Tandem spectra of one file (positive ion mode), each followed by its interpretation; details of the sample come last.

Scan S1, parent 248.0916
224.9271 (Intensität 4)
208.9437 (Intensität 2)
200.0182 (Intensität 4)
199.0256 (Intensität 7)
198.0222 (Intensität 26)
193.8855 (Intensität 2)
189.1022 (Intensität 4)
184.0971 (Intensität 4)
158.0072 (Intensität 6)
157.0148 (Intensität 6)
156.0114 (Intensität 35)
137.0795 (Intensität 3)
136.0760 (Intensität 19) C8H10NO+
131.0535 (Intensität 4)
130.0501 (Intensität 100) C5H8NO3+
124.0871 (Intensität 3)
102.0549 (Intensität 11) C4H8NO2+
91.0542 (Intensität 18) C7H7+
88.1031 (Intensität 3)
87.0998 (Intensität 8)
86.0965 (Intensität 15)
85.0283 (Intensität 2)
84.0444 (Intensität 36) C4H6NO+
68.0498 (Intensität 4) C4H6N+
Tentatively N-Phenylacetylglutamic acid, O=C(O)CCC(NC(=O)Cc1ccccc1)C(=O)O or a related isomer (C13H15NO5, [M+H-H2O]+). Class: Carboxylic acids and derivatives. Elutes at 2.1 min.
Structure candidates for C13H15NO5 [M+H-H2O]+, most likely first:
N-Phenylacetylglutamic acid, O=C(O)CCC(NC(=O)Cc1ccccc1)C(=O)O (0.41)
not listed (0.59)

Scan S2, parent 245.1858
245.1857 (Intensität 7) C12H25N2O3+ (precursor)
199.1807 (Intensität 4)
198.0222 (Intensität 32)
156.0113 (Intensität 39)
132.1021 (Intensität 6) C6H14NO2+
87.0998 (Intensität 5)
86.0964 (Intensität 100) C5H12N+
Ion C12H25N2O3+, likely [M+H]+ of C12H24N2O3; structure open. A better scan would help confirm this. Elutes at 2.1 min.

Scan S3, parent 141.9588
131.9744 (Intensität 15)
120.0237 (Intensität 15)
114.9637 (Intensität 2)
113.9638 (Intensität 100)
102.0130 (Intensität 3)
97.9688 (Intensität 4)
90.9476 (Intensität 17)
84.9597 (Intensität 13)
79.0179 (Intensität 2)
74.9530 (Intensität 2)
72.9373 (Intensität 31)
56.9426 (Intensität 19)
Reads as inorganic or metal-containing ion. Elutes at 2.1 min.

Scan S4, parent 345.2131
276.3368 (Intensität 5)
270.0429 (Intensität 16)
249.1231 (Intensität 18) C13H17N2O3+ loss of C2H12N2O2
229.1185 (Intensität 9) C10H17N2O4+
228.1346 (Intensität 10) C10H18N3O3+
216.1703 (Intensität 6) C10H22N3O2+
213.1598 (Intensität 11) C11H21N2O2+
202.1269 (Intensität 5)
201.1237 (Intensität 82) C9H17N2O3+
200.1397 (Intensität 35) C9H18N3O2+
190.0866 (Intensität 31)
187.1078 (Intensität 10) C8H15N2O3+
186.1239 (Intensität 7) C8H16N3O2+
185.1649 (Intensität 20) C10H21N2O+
183.1131 (Intensität 14) C9H15N2O2+
157.9859 (Intensität 4)
155.1179 (Intensität 8) C8H15N2O+
152.0709 (Intensität 10) C8H10NO2+
142.0862 (Intensität 6) C7H12NO2+
141.1025 (Intensität 13) C7H13N2O+
134.0814 (Intensität 7) C5H12NO3+
133.0860 (Intensität 22) C6H13O3+
133.0607 (Intensität 8) C4H9N2O3+
118.0863 (Intensität 10) C5H12NO2+
117.0740 (Intensität 5)
116.0707 (Intensität 88) C5H10NO2+
110.0714 (Intensität 4) C5H8N3+
89.0596 (Intensität 25) C4H9O2+
88.0389 (Intensität 5) C3H6NO2+
87.0553 (Intensität 7) C3H7N2O+
86.0964 (Intensität 100) C5H12N+
85.0284 (Intensität 10) C4H5O2+
84.0810 (Intensität 9) C5H10N+
72.0810 (Intensität 44) C4H10N+
70.0654 (Intensität 38) C4H8N+
60.0812 (Intensität 5) C3H10N+
Ion C15H29N4O5+, likely [M+H]+ of C15H28N4O5; structure open. Elutes at 2.1 min.

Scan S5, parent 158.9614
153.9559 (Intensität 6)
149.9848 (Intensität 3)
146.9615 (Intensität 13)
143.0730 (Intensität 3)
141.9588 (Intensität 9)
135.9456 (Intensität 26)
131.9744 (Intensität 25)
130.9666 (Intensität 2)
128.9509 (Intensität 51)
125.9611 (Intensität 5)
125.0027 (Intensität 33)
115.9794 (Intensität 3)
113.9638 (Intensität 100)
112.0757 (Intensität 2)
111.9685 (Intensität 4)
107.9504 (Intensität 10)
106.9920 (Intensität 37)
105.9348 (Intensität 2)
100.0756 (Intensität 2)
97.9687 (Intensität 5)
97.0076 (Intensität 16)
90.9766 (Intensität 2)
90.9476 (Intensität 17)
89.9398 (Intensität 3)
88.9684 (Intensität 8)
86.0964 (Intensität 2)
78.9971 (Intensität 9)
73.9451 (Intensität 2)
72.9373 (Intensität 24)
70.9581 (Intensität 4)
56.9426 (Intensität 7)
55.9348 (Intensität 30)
Reads as inorganic or metal-containing ion. Elutes at 2.1 min.

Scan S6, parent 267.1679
267.1678 (Intensität 100) C12H24N2NaO3+ (precursor)
250.1536 (Intensität 3)
249.1095 (Intensität 3)
232.8179 (Intensität 3)
225.1224 (Intensität 3)
222.0984 (Intensität 5)
208.0678 (Intensität 3)
205.0969 (Intensität 5)
155.0873 (Intensität 4)
154.0838 (Intensität 31) C6H13NNaO2+
134.0967 (Intensität 4) C9H12N+
131.0534 (Intensität 9)
130.0500 (Intensität 17) C5H8NO3+
129.0659 (Intensität 5) C5H9N2O2+
126.9637 (Intensität 2)
121.0838 (Intensität 3)
120.0808 (Intensität 4) C8H10N+
112.0757 (Intensität 12) C6H10NO+
92.0575 (Intensität 5)
86.0963 (Intensität 5) C5H12N+
85.0284 (Intensität 11) C4H5O2+
84.0809 (Intensität 7) C5H10N+
84.0442 (Intensität 4) C4H6NO+
72.0809 (Intensität 5) C4H10N+
70.0654 (Intensität 19) C4H8N+
Tentatively Leucylleucine, CC(C)CC(N)C(=O)NC(CC(C)C)C(=O)O or a related isomer (C12H24N2O3, [M+Na]+). Class: Carboxylic acids and derivatives. A better scan would help confirm this. Elutes at 2.2 min.
Structure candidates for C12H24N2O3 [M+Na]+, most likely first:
Leucylleucine, CC(C)CC(N)C(=O)NC(CC(C)C)C(=O)O (0.23)
Isoleucylisoleucine, CCC(C)C(N)C(=O)NC(C(=O)O)C(C)CC (0.14)
H-Ile-Leu-OH, CCC(C)C(N)C(=O)NC(CC(C)C)C(=O)O (0.11)
H-Leu-Ile-OH, CCC(C)C(NC(=O)C(N)CC(C)C)C(=O)O (0.04)
not listed (0.48)

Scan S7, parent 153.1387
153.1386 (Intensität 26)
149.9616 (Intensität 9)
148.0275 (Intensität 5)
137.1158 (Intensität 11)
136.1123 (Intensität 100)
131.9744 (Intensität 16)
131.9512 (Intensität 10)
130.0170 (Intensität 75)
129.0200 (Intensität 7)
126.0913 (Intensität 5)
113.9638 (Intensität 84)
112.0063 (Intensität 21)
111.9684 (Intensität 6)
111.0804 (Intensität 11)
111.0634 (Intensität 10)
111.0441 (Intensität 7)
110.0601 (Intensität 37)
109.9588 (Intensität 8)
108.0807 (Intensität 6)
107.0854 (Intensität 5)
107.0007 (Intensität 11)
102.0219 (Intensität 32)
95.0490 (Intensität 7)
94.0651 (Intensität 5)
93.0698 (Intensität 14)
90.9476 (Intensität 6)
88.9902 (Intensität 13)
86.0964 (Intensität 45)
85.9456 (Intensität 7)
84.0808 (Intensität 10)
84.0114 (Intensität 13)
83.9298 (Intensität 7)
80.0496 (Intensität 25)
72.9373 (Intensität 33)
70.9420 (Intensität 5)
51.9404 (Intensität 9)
The ion is C9H17N2+. Possibly formed in the source. Some main peaks are unassigned, so the spectrum may be mixed. Elutes at 2.2 min.

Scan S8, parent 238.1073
238.1071 (Intensität 8) C12H16NO4+ (precursor)
221.1284 (Intensität 5)
221.1006 (Intensität 3)
221.0376 (Intensität 4)
220.0966 (Intensität 25) C12H14NO3+ loss of H2O
216.9506 (Intensität 3)
214.7964 (Intensität 2)
208.0419 (Intensität 2)
194.0275 (Intensität 4)
192.0884 (Intensität 3)
187.8569 (Intensität 3)
179.0275 (Intensität 3)
166.0323 (Intensität 6)
133.0860 (Intensität 10) C6H13O3+
122.0682 (Intensität 9)
121.0890 (Intensität 2)
121.0649 (Intensität 100) C8H9O+
100.8812 (Intensität 2)
100.0394 (Intensität 3)
93.0699 (Intensität 3)
89.0597 (Intensität 22) C4H9O2+
87.1001 (Intensität 2)
86.0964 (Intensität 2)
85.0283 (Intensität 3)
84.9597 (Intensität 4)
84.0808 (Intensität 35) C5H10N+
73.0286 (Intensität 3)
72.0811 (Intensität 2)
[M+H]+ of C12H15NO4, probably 4-[2-(4-hydroxyphenyl)ethylamino]-4-oxobutanoic acid, O=C(O)CCC(=O)NCCc1ccc(O)cc1. Elutes at 2.2 min.
Structure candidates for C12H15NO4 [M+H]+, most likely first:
4-[2-(4-hydroxyphenyl)ethylamino]-4-oxobutanoic acid, O=C(O)CCC(=O)NCCc1ccc(O)cc1 (0.72)
not listed (0.28)

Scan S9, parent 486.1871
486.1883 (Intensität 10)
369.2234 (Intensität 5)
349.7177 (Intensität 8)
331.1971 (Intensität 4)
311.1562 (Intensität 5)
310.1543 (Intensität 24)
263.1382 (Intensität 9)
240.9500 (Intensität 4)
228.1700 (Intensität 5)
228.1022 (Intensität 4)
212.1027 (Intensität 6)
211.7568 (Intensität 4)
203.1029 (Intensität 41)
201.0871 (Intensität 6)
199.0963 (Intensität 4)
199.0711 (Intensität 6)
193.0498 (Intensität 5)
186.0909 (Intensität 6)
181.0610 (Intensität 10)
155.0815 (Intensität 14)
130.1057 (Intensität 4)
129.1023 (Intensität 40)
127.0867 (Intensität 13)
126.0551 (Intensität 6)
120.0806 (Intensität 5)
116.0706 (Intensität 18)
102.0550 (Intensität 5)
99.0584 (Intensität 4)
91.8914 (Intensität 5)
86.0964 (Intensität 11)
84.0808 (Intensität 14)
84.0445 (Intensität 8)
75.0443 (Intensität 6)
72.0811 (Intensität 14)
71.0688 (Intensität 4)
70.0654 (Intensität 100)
Neutral losses: C6H8O6 to 310.1543. Fragments with one fitting formula: 155.0815 C7H11N2O2+, 129.1023 C6H13N2O+, 127.0867 C6H11N2O+, 126.0551 C6H8NO2+, 116.0706 C5H10NO2+, 102.0550 C4H8NO2+, 86.0964 C5H12N+, 84.0808 C5H10N+, 84.0445 C4H6NO+, 75.0443 C3H7O2+, 72.0811 C4H10N+, 70.0654 C4H8N+. Commonly read as 70.0654 (proline immonium), though other structures fit. Formula candidates: C24H28N3O8+ 0.49. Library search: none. Elutes at 2.2 min.

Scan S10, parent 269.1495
269.1494 (Intensität 100) C13H21N2O4+ (precursor)
252.1431 (Intensität 3)
252.1232 (Intensität 2)
251.1389 (Intensität 19) C13H19N2O3+ loss of H2O
235.1156 (Intensität 2)
234.1315 (Intensität 4)
234.1127 (Intensität 15) C13H16NO3+ loss of H2O + NH3
233.1283 (Intensität 22) C13H17N2O2+ loss of 2 H2O
226.0530 (Intensität 4)
225.0692 (Intensität 5)
215.1180 (Intensität 4) C13H15N2O+ loss of 3 H2O
208.0623 (Intensität 4)
208.0428 (Intensität 4)
207.0587 (Intensität 79)
206.1176 (Intensität 6) C12H16NO2+ loss of CH5NO2
205.1335 (Intensität 21) C12H17N2O+ loss of CH2O2 + H2O
196.0611 (Intensität 13) C9H10NO4+ loss of C4H11N
195.1132 (Intensität 2)
187.1228 (Intensität 5) C12H15N2+ loss of CH6O4
182.0272 (Intensität 7)
178.0506 (Intensität 3)
177.0660 (Intensität 15)
174.0789 (Intensität 3)
166.0498 (Intensität 5) C8H8NO3+
165.0483 (Intensität 4)
161.1075 (Intensität 4) C10H13N2+
150.0549 (Intensität 4) C8H8NO2+
148.0997 (Intensität 2)
140.0166 (Intensität 6)
138.0551 (Intensität 3)
131.9802 (Intensität 2)
103.0391 (Intensität 2)
89.0595 (Intensität 3)
86.0964 (Intensität 10) C5H12N+
85.0285 (Intensität 7) C4H5O2+
84.0808 (Intensität 3)
Ion formula probably C13H21N2O4+. Elutes at 2.2 min.

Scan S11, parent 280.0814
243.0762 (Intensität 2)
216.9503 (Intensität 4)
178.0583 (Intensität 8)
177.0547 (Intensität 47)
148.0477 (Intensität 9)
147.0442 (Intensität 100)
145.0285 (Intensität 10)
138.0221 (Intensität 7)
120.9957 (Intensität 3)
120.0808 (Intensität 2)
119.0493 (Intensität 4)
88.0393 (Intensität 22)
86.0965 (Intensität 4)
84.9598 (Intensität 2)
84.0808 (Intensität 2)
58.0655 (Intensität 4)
Formula candidates: C13H14NO6+ 0.79. Top candidate: [M+H]+ of C13H13NO6. Under C13H14NO6+: main product ions: 177.0547 C10H9O3+, 147.0442 C9H7O2+, 145.0285 C9H5O2+, 88.0393 C3H6NO2+. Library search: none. Elutes at 2.3 min.

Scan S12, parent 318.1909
318.1908 (Intensität 100) C15H28NO6+ (precursor)
301.1179 (Intensität 3)
260.1210 (Intensität 3)
259.1175 (Intensität 23) C12H19O6+ loss of C3H9N
241.1068 (Intensität 4) C12H17O5+ loss of C3H11NO
176.0998 (Intensität 5)
175.0965 (Intensität 52) C8H15O4+
158.0892 (Intensität 4)
157.0858 (Intensität 48) C8H13O3+
144.1020 (Intensität 6) C7H14NO2+
140.0792 (Intensität 1)
139.0755 (Intensität 16) C8H11O2+
129.0910 (Intensität 4) C7H13O2+
121.0648 (Intensität 2)
112.0837 (Intensität 2)
111.0805 (Intensität 14) C7H11O+
95.0854 (Intensität 2)
93.0698 (Intensität 1)
86.0317 (Intensität 3)
85.0284 (Intensität 63) C4H5O2+
84.0889 (Intensität 2)
83.0856 (Intensität 18) C6H11+
69.0701 (Intensität 1)
60.0811 (Intensität 23) C3H10N+
55.0546 (Intensität 3)
A weak lead: CAR 8:1;O2, C15H27NO6, [M+H]+. Elutes at 2.3 min.

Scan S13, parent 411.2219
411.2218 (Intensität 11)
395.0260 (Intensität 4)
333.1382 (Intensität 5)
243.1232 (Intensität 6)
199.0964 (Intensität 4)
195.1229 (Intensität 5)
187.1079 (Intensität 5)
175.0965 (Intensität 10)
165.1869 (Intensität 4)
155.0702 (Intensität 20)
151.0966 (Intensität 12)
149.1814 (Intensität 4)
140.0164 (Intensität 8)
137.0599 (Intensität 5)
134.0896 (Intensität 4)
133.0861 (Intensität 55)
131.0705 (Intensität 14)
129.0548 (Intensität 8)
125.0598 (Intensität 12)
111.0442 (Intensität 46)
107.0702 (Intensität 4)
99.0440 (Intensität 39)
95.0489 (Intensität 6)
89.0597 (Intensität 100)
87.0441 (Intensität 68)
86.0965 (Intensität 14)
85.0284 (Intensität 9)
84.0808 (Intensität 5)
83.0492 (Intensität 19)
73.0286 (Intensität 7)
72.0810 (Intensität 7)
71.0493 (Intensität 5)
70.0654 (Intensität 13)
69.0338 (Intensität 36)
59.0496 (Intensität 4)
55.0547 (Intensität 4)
Fragments with one fitting formula: 155.0702 C8H11O3+, 151.0966 C6H15O4+, 133.0861 C6H13O3+, 131.0705 C6H11O3+, 129.0548 C6H9O3+, 125.0598 C7H9O2+, 111.0442 C6H7O2+, 99.0440 C5H7O2+, 95.0489 C6H7O+, 89.0597 C4H9O2+, 87.0441 C4H7O2+, 86.0965 C5H12N+, 85.0284 C4H5O2+, 83.0492 C5H7O+, 73.0286 C3H5O2+, 72.0810 C4H10N+, 70.0654 C4H8N+, 69.0338 C4H5O+. Commonly read as 133.0861 (polyethylene glycol unit), 89.0597 (polyethylene glycol unit), though other structures fit. No formula scored well. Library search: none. Elutes at 2.4 min.

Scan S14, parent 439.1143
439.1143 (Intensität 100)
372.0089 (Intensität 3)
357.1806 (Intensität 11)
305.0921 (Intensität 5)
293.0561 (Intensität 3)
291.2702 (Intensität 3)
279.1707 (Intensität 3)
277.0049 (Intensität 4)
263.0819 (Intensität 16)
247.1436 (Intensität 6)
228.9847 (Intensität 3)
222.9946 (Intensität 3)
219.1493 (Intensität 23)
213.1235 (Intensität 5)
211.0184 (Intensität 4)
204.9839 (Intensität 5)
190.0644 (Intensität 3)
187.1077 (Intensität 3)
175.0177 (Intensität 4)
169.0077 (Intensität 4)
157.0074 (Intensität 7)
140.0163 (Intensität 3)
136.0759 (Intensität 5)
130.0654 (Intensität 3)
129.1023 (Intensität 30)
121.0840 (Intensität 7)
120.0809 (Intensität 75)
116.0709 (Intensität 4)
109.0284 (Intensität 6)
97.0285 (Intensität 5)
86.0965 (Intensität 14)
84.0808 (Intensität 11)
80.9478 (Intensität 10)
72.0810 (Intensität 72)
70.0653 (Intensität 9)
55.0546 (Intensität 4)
Neutral losses: C6H8O6 to 263.0819. Fragments with one fitting formula: 136.0759 C8H10NO+, 129.1023 C6H13N2O+, 120.0809 C8H10N+, 116.0709 C5H10NO2+, 109.0284 C6H5O2+, 97.0285 C5H5O2+, 86.0965 C5H12N+, 84.0808 C5H10N+, 72.0810 C4H10N+, 70.0653 C4H8N+. Commonly read as 120.0809 (phenylalanine immonium), 86.0965 (leucine or isoleucine immonium), though other structures fit. No formula scored well. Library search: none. Elutes at 2.4 min.

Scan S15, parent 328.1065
328.1064 (Intensität 70) C15H16FN3NaO3+ (precursor)
253.1068 (Intensität 3)
210.0244 (Intensität 13)
209.0330 (Intensität 23)
208.0288 (Intensität 100)
184.0454 (Intensität 15)
183.0535 (Intensität 16)
183.0468 (Intensität 3)
182.0497 (Intensität 92)
169.0858 (Intensität 4)
165.0228 (Intensität 2)
151.0754 (Intensität 13) C9H11O2+
136.0759 (Intensität 17)
134.0461 (Intensität 2)
123.0804 (Intensität 11) C8H11O+
105.0699 (Intensität 3)
95.0854 (Intensität 3)
85.0284 (Intensität 17) C4H5O2+
72.0809 (Intensität 3)
70.0653 (Intensität 3)
60.0811 (Intensität 4)
[M+Na]+ of C15H16FN3O3; best candidate, uncertain: NCCNc1cc2c(cc1F)c(=O)c(C(=O)O)cn2C1CC1. Class: Quinolines and derivatives. Another ion of the same compound would help confirm this. Elutes at 2.4 min.

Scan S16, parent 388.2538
372.2316 (Intensität 3)
371.2271 (Intensität 15) C16H35O9+ loss of NH3
283.1747 (Intensität 3)
276.1555 (Intensität 2)
221.1380 (Intensität 2)
201.1237 (Intensität 2)
189.1231 (Intensität 3)
177.1121 (Intensität 13) C8H17O4+
173.1283 (Intensität 3)
166.0861 (Intensität 3)
134.0895 (Intensität 3)
133.0861 (Intensität 59) C6H13O3+
132.1022 (Intensität 4)
116.0707 (Intensität 3)
90.0630 (Intensität 3)
89.0597 (Intensität 100) C4H9O2+
87.0440 (Intensität 4) C4H7O2+
86.0964 (Intensität 18)
84.0808 (Intensität 2)
72.0810 (Intensität 5)
70.0653 (Intensität 2)
[M+NH4]+ of C16H34O9, probably Octaethylene glycol, OCCOCCOCCOCCOCCOCCOCCOCCO. Class: Organooxygen compounds. Elutes at 2.4 min.
Structure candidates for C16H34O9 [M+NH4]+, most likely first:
Octaethylene glycol, OCCOCCOCCOCCOCCOCCOCCOCCO (0.89)
not listed (0.11)

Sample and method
Organism: Homo sapiens
Mass spectrometer: Q Exactive
Study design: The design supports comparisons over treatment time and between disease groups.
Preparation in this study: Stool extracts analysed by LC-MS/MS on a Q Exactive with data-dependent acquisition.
Material: feces
Clinical group: Crohn's disease
Time: week 0
Project: Untargeted Metabolomics Samples UCSD
